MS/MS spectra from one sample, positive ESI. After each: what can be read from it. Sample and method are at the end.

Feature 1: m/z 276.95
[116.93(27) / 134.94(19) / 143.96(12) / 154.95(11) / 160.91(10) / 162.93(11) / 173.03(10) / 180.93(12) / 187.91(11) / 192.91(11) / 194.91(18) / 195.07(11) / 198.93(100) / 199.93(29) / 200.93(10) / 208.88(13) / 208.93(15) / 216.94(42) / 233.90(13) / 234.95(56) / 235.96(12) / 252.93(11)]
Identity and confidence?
Reads as inorganic or metal-containing ion. Confidence 0.65. RT = 4.1 min

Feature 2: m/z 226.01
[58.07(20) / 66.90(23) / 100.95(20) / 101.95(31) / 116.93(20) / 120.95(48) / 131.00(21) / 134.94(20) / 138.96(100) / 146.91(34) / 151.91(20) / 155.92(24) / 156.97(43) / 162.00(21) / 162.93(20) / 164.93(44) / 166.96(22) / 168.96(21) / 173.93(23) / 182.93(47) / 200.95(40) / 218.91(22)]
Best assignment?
Reads as inorganic or metal-containing ion. Confidence 0.65. RT = 3.6 min

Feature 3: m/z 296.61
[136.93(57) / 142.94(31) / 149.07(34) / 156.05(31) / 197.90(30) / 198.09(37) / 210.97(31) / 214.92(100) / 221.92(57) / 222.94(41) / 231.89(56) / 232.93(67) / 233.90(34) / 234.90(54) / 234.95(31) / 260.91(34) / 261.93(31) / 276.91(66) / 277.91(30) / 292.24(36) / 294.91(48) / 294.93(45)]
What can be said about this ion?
Reads as inorganic or metal-containing ion. Confidence 0.65. RT = 4.3 min

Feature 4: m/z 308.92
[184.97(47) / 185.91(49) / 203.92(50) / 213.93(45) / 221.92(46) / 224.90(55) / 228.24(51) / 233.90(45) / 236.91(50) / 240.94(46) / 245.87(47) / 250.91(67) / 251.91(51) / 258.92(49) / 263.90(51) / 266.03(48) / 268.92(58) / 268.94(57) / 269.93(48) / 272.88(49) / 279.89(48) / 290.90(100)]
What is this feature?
Reads as inorganic or metal-containing ion. Confidence 0.65. RT = 4.5 min

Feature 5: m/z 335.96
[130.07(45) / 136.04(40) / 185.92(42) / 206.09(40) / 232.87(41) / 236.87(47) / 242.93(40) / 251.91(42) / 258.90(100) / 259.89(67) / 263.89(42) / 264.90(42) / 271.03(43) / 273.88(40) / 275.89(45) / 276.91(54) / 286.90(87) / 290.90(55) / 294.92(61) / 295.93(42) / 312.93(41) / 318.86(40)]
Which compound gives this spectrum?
Reads as inorganic or metal-containing ion. Confidence 0.65. RT = 3.3 min

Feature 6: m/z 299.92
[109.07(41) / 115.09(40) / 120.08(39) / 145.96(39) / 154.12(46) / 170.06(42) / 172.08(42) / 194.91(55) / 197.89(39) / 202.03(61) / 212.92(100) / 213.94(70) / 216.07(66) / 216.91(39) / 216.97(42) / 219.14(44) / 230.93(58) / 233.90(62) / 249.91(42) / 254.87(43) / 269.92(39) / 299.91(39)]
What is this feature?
Reads as inorganic or metal-containing ion. Confidence 0.65. RT = 3.6 min

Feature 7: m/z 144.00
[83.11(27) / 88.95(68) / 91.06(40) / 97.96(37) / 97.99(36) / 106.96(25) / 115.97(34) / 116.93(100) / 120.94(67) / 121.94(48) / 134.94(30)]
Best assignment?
Reads as inorganic or metal-containing ion. Confidence 0.65. RT = 3.2 min

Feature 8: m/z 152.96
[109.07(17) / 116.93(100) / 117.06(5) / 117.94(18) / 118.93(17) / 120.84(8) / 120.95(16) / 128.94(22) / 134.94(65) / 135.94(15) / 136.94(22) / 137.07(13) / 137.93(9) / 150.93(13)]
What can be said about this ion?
Reads as inorganic or metal-containing ion. Confidence 0.65. RT = 3.3 min

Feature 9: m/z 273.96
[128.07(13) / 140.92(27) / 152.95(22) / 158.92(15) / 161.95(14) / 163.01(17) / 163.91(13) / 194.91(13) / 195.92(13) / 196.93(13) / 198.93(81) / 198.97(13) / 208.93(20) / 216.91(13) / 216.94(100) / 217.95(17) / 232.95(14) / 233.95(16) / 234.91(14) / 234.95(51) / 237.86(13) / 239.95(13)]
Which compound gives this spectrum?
Reads as inorganic or metal-containing ion. Confidence 0.65. RT = 3.4 min

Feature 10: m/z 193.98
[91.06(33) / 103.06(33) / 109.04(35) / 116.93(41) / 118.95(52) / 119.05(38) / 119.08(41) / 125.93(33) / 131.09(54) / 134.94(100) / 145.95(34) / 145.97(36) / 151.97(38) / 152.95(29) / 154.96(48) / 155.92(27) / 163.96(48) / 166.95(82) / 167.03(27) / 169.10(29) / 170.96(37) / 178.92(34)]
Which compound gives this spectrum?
Reads as inorganic or metal-containing ion. Confidence 0.65. RT = 4.1 min

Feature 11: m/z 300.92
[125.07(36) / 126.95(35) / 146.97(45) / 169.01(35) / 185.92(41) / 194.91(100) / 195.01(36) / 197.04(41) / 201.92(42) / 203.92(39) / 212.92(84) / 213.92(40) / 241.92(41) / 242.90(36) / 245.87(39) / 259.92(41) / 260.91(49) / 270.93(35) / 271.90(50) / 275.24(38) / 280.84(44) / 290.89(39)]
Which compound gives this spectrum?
Reads as inorganic or metal-containing ion. Confidence 0.65. RT = 3.8 min

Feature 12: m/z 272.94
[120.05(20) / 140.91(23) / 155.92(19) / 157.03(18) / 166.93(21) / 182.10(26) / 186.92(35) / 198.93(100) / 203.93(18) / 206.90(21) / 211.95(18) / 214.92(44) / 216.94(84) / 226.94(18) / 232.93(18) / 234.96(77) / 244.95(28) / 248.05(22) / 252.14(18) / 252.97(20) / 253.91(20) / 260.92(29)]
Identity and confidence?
Reads as inorganic or metal-containing ion. Confidence 0.65. RT = 4.0 min

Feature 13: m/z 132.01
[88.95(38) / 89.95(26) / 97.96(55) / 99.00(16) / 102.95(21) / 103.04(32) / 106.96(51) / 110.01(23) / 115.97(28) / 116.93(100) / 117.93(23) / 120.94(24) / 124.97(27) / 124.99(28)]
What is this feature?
Reads as inorganic or metal-containing ion. Confidence 0.65. RT = 4.3 min

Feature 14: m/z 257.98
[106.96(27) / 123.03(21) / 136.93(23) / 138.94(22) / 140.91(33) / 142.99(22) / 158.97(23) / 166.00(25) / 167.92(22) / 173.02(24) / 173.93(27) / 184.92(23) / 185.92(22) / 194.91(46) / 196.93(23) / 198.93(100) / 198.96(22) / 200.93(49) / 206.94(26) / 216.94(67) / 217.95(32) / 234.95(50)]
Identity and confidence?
Reads as inorganic or metal-containing ion. Confidence 0.65. RT = 4.3 min

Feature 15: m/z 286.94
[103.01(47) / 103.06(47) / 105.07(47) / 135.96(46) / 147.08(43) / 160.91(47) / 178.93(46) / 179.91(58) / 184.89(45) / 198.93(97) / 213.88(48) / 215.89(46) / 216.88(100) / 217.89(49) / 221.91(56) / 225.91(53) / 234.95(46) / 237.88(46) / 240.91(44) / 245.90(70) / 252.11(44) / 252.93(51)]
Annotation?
Reads as inorganic or metal-containing ion. Confidence 0.65. RT = 3.0 min

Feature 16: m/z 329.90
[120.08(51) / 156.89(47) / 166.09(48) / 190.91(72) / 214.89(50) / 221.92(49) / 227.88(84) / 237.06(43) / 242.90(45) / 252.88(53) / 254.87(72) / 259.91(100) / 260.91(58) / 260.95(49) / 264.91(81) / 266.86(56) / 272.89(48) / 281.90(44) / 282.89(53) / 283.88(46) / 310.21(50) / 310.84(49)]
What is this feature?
Reads as inorganic or metal-containing ion. Confidence 0.65. RT = 3.5 min

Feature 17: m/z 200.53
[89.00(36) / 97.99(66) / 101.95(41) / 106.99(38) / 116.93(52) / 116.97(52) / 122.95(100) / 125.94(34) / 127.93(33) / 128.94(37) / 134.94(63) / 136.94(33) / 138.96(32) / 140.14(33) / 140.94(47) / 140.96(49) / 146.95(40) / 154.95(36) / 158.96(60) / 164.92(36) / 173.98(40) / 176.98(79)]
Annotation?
Reads as inorganic or metal-containing ion. Confidence 0.65. RT = 4.1 min

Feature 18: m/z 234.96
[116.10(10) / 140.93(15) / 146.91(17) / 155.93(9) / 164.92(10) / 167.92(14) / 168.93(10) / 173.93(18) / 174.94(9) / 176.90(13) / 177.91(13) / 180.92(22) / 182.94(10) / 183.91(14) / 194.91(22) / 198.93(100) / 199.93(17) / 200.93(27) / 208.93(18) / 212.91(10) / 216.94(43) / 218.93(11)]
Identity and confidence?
Reads as inorganic or metal-containing ion. Confidence 0.65. RT = 3.1 min

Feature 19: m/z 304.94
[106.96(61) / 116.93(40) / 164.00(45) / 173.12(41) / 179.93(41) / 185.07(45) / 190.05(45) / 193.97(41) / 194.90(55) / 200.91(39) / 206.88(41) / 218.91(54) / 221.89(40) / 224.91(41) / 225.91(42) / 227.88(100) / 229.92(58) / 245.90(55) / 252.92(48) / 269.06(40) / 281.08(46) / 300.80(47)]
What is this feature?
Reads as inorganic or metal-containing ion. Confidence 0.65. RT = 3.0 min

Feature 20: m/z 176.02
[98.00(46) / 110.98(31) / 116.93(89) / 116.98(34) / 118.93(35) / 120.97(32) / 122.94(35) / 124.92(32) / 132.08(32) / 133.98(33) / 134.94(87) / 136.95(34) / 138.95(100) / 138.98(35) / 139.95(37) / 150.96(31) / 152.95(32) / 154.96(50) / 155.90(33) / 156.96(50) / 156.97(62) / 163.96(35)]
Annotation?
Reads as inorganic or metal-containing ion. Confidence 0.65. RT = 3.9 min

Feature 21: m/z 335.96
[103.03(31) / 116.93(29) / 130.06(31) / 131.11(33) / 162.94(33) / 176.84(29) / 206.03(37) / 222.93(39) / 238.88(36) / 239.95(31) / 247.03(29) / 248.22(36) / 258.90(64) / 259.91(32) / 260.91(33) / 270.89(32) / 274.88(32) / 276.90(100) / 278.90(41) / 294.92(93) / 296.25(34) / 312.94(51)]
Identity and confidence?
Reads as inorganic or metal-containing ion. Confidence 0.65. RT = 4.0 min

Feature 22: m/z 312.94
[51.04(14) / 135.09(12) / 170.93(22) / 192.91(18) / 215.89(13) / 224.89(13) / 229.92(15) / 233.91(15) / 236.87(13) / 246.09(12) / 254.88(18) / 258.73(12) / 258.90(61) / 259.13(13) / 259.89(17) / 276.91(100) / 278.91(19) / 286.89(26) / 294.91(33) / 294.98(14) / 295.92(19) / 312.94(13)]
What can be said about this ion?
Reads as inorganic or metal-containing ion. Confidence 0.65. RT = 3.9 min

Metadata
The study covers: Acropora yongei, Pocillopora damicornis, Bryopsis, Halimeda
Instrument: maXis
Method: maXis instrument
Title: coral-algae laboratory interaction experiments
